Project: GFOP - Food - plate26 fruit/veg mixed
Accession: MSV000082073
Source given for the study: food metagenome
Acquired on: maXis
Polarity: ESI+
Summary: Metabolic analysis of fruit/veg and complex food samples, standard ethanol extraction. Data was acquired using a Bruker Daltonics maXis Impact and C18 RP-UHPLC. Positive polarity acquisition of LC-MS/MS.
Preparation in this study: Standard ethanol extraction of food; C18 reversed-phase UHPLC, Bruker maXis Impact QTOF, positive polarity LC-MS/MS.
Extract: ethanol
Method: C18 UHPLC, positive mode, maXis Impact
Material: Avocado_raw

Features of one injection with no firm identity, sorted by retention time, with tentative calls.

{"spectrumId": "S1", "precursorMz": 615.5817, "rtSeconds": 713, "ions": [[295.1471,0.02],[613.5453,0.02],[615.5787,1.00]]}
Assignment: Tentative composition C38H76N2NaO2+. Another ion of the same compound would help confirm this.

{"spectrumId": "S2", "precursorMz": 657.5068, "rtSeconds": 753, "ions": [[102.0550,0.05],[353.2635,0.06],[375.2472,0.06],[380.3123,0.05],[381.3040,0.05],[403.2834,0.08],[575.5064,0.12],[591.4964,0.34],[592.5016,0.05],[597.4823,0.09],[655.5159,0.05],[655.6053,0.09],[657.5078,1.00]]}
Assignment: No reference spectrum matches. No confident formula. Precursor loses C2H4O2 to 597.4823. Low-mass fragments fit 102.0550 C4H8NO2+.

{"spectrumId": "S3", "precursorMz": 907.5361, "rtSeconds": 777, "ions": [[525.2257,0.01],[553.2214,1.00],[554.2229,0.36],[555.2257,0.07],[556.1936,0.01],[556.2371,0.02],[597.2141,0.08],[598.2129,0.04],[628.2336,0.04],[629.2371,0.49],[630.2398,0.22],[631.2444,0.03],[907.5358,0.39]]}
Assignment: Tentative composition C55H72N4NaO6+.
Candidates for C55H72N4O6 [M+Na]+, with the chance of each: Pheophytin-b, C=Cc1c(C)c2cc3nc(c4c5[nH]c(cc6nc(cc1[nH]2)C(C=O)=C6CC)c(C)c5C(=O)C4C(=O)OC)C(CCC(=O)OCC=C(C)CCCC(C)CCCC(C)CCCC(C)C)C3C (0.13) | something else (0.87)

{"spectrumId": "S4", "precursorMz": 885.5560, "rtSeconds": 777, "ions": [[283.0168,0.06],[545.2230,0.07],[546.2180,0.04],[547.2342,0.76,"C33H31N4O4+"],[548.2367,0.29],[549.2436,0.04],[550.2415,0.03],[579.2613,0.13,"C36H37NO6+•"],[580.2659,0.05],[605.2462,0.03],[606.2489,0.33],[607.2548,1.00,"C35H35N4O6+"],[608.2592,0.39],[609.2606,0.10],[857.5505,0.05,"C54H73N4O5+ loss of CO"],[858.5609,0.03],[881.6917,0.04],[882.6918,0.03],[885.5521,0.67,"C55H73N4O6+ precursor"]]}
Assignment: C55H73N4O6+; most likely C55H72N4O6 as [M+H]+. No structure assigned. Likely class: Tetrapyrroles and derivatives.
Candidates for C55H72N4O6 [M+H]+, with the chance of each: C=CC1=C(C)C2=NC1=CC1=NC(=C(CC)C1=CO)C=c1[nH]c3c(c1C)C(=O)C(C(=O)OC)C=3C1=NC(=C2)C(C)C1CCC(=O)OCC=C(C)CCCC(C)CCCC(C)CCCC(C)C (0.30) | C=CC1=C(C)C2=NC1=CC1=NC(=CC3=NC4=C(C5=NC(=C2)C(C)C5CCC(=O)OCC=C(C)CCCC(C)CCCC(C)CCCC(C)C)C(O)(C(=O)OC)C(=O)C4=C3C)C(CC)=C1C (0.07) | C=CC1=C2C=C3N=C(C=c4[nH]c5c(c4C)C(=O)C(C(=O)OC)C=5C4=NC(=CC(=N2)C1=CO)C(C)C4CCC(=O)OCC=C(C)CCCC(C)CCCC(C)CCCC(C)C)C(CC)=C3C (0.04) | something else (0.59)

{"spectrumId": "S5", "precursorMz": 247.1653, "rtSeconds": 791, "ions": [[83.0606,0.10,"C4H7N2+"],[107.0597,0.10,"C6H7N2+"],[124.0856,1.00,"C6H10N3+"],[125.0881,0.04],[148.0854,0.22,"C8H10N3+ loss of C4H9N3"],[149.0838,0.04],[165.1136,0.07,"C8H13N4+ loss of C4H6N2"]]}
Assignment: Tentative composition C12H19N6+.
